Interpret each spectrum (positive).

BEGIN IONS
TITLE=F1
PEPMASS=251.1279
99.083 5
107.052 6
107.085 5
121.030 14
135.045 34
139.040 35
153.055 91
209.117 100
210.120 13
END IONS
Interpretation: C14H19O4+; most likely C14H18O4 as [M+H]+. No structure assigned. (p = 0.79). RT 6.0 min.
Assigned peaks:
107.085 C8H11+
135.045 C8H7O2+
153.055 C8H9O3+
209.117 C12H17O3+

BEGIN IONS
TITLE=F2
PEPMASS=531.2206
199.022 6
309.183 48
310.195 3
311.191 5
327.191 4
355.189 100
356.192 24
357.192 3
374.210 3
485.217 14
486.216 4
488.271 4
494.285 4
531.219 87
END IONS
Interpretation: C26H36NaO10+; most likely C26H36O10 as [M+Na]+. No structure assigned. (p = 0.89). RT 6.0 min.
Assigned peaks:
355.189 C20H28NaO4+
531.219 precursor

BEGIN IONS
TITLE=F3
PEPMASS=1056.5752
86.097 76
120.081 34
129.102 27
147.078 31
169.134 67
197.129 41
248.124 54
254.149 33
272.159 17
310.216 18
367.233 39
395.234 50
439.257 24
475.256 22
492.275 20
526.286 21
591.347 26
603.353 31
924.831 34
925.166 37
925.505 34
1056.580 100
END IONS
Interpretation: Small ions: 169.134 C9H17N2O+, 120.081 C8H10N+, 86.097 C5H12N+. No formula scored well. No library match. RT 6.0 min.

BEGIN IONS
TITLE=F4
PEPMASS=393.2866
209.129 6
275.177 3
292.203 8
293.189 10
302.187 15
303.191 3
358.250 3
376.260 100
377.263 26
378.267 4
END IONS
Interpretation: Tentatively CC(C)(C)C(=O)Nc1cc(NC(=O)C(C)(C)C)cc(NC(=O)C(C)(C)C)c1 (C21H33N3O3, [M+NH4]+). Likely class: Benzene and substituted derivatives. (p = 0.67). RT 6.1 min.
Assigned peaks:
209.129 C11H17N2O2+
302.187 C19H26O3+•
376.260 C21H34N3O3+
Chance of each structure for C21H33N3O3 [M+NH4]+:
CC(C)(C)C(=O)Nc1cc(NC(=O)C(C)(C)C)cc(NC(=O)C(C)(C)C)c1, p=67%
N-[3,5-bis(2-methylbutanoylamino)phenyl]-2-methylbutanamide, CCC(C)C(=O)Nc1cc(NC(=O)C(C)CC)cc(NC(=O)C(C)CC)c1, p=5%
none of these, p=28%

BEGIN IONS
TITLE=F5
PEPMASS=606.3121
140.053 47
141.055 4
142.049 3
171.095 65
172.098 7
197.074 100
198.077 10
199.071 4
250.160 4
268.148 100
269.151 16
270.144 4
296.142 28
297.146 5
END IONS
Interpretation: Likely CC(C)c1nc(CN(C)C(=O)NC(C(=O)NC(Cc2ccccc2)CC2OC(=O)NC2Cc2ccccc2)C(C)C)cs1 (C33H43N5O4S, [M+H]+). Likely class: Carboxylic acids and derivatives. (p = 0.77). RT 6.6 min.
Assigned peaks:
140.053 C7H10NS+ (piece *Cc1csc(C(C)C)n1)
171.095 C8H15N2S+ (piece *N(C)Cc1csc(C(C)C)n1)
197.074 C9H13N2OS+ (piece *C(=O)N(C)Cc1csc(C(C)C)n1)
199.071 C8H11N2O4+
268.148 C13H22N3OS+ (piece *C(NC(=O)N(C)Cc1csc(C(C)C)n1)C(C)C)
Chance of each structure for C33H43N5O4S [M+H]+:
CC(C)c1nc(CN(C)C(=O)NC(C(=O)NC(Cc2ccccc2)CC2OC(=O)NC2Cc2ccccc2)C(C)C)cs1, p=77%
none of these, p=23%

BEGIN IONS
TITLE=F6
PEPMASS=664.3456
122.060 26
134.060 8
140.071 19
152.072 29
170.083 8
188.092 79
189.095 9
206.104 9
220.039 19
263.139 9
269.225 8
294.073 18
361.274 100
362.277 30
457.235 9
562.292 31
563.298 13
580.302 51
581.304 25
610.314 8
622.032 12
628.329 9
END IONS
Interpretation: C31H55NO12P+; most likely C31H54NO12P as [M+H]+. No structure assigned. (p = 0.80). RT 6.6 min.
Assigned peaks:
122.060 C7H8NO+
134.060 C8H8NO+
140.071 C7H10NO2+
188.092 C8H14NO4+
263.139 C12H24O4P+
294.073 C10H17NO7P+
361.274 C23H37O3+
457.235 C23H38O7P+
562.292 C30H45NO7P+
580.302 C30H47NO8P+
610.314 C31H49NO9P+
Chance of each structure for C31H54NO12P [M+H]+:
CCCCCC=CCC=CCC=CCC=CCCCC(=O)OC(CO)COP(=O)(O)OCCNCC1(O)OCC(O)C(O)C1O (in silico), p=13%
CCCCCC=CCC=CCC=CCC=CCCCC(=O)OCC(O)COP(=O)(O)OCCNCC1(O)OCC(O)C(O)C1O (in silico), p=6%
none of these, p=81%

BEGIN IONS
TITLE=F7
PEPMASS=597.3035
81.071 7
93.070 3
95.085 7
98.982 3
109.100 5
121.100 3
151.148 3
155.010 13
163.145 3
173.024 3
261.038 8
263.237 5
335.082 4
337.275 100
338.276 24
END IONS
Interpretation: A weak lead: LPI 18:2, C27H49O12P, [M+H]+. (p = 0.66). RT 6.6 min.
Assigned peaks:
95.085 C7H11+
155.010 C3H8O5P+
261.038 C13H9O6+
263.237 C18H31O+
337.275 C21H37O3+

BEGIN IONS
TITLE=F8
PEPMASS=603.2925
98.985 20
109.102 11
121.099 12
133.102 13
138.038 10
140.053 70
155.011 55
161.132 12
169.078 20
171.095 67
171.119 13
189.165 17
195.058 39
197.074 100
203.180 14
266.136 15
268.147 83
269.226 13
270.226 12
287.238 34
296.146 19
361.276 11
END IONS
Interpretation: Best ion formula, uncertain: C29H48O11P+. A better scan would help confirm this. RT 6.7 min.

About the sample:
Organism: Homo sapiens
MS platform: maXis
Study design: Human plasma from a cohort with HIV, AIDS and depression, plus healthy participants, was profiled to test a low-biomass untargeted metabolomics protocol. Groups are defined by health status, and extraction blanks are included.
Extract: ethanol-water (9:1)
Material: blood plasma
Method: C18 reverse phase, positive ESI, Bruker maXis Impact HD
Clinical group: HIV infection
Study: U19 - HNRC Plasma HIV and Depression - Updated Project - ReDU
